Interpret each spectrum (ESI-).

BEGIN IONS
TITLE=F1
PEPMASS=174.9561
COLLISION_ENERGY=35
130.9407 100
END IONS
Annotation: Reads as inorganic or metal-containing ion. This scan alone may not settle the call. Estimated probability 0.78.

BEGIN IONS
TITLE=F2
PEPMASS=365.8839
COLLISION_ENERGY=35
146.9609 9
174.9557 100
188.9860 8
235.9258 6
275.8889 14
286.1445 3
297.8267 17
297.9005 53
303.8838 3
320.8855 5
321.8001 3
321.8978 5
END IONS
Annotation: Reads as inorganic or metal-containing ion. Estimated probability 0.80.

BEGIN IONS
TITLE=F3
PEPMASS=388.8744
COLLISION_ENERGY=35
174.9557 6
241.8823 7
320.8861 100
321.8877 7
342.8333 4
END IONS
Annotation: Reads as inorganic or metal-containing ion. Estimated probability 0.80.

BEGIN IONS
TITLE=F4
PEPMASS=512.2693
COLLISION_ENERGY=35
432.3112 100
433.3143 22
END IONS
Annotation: [M-H]- of C26H43NO7S; a weak lead is Sulfoglycolithocholic acid, CC(CCC(=O)NCC(=O)O)C1CCC2C3CCC4CC(OS(=O)(=O)O)CCC4(C)C3CCC12C or something close to it. Estimated probability 0.64.
Ranked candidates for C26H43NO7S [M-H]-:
- Sulfoglycolithocholic acid, CC(CCC(=O)NCC(=O)O)C1CCC2C3CCC4CC(OS(=O)(=O)O)CCC4(C)C3CCC12C (0.32)
- none of these (0.68)
Peak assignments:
- 432.3112: C26H42NO4-

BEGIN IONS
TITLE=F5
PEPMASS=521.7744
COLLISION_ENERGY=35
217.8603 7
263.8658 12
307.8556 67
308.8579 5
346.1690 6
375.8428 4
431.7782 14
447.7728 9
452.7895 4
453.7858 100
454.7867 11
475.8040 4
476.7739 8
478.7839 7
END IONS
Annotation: Reads as inorganic or metal-containing ion. Estimated probability 0.80.

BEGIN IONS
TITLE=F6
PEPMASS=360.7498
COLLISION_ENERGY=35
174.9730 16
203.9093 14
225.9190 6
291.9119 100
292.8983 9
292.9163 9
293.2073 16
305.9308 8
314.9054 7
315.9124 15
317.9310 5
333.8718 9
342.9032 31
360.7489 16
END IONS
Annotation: Reads as inorganic or metal-containing ion. Estimated probability 0.65.

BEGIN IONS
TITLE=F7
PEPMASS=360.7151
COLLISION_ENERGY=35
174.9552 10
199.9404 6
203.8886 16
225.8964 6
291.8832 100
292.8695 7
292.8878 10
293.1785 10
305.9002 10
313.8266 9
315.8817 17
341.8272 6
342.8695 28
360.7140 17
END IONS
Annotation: Reads as inorganic or metal-containing ion. Estimated probability 0.80.

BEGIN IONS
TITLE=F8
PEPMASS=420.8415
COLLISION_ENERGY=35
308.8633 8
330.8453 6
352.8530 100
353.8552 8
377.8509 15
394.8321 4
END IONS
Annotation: Reads as inorganic or metal-containing ion. Estimated probability 0.80.
